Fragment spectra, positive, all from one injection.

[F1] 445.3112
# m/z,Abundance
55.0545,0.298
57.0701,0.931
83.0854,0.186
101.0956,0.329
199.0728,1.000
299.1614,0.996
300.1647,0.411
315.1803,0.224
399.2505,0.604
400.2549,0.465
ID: Best ion formula, uncertain: C20H47NO7P+. The selected precursor is its M+1 isotope peak. (p = 0.59). RT 7.6 min.

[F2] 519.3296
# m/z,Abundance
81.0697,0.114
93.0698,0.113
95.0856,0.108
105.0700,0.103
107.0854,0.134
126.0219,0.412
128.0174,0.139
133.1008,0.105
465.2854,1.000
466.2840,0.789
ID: By mass alone: 133.1008 C10H13+, 107.0854 C8H11+, 105.0700 C8H9+, 95.0856 C7H11+, 93.0698 C7H9+, 81.0697 C6H9+. RT 6.8 min.

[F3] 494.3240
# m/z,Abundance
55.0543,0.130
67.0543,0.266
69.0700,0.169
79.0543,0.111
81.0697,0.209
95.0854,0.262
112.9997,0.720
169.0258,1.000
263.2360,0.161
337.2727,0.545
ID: Likely formula C24H45O7P ([M+NH4]+, ion C24H49NO7P+). Class: Glycerophospholipids. (p = 0.76). RT 7.8 min.
Peak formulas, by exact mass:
- 337.2727 C21H37O3+
- 263.2360 C18H31O+
- 169.0258 C4H10O5P+
- 112.9997 CH6O4P+
- 95.0854 C7H11+
- 81.0697 C6H9+
- 79.0543 C6H7+
- 69.0700 C5H9+
- 67.0543 C5H7+
- 55.0543 C4H7+

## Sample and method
Organism or sample type: Mus musculus
MS platform: Q Exactive
Study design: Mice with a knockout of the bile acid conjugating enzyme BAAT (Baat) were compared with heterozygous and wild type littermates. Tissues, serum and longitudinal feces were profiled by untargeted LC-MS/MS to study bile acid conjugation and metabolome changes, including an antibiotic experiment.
Genotype: wild type
Extract: 70% methanol
Material: gallbladder
Dataset: BAAT knockout mouse metabolome
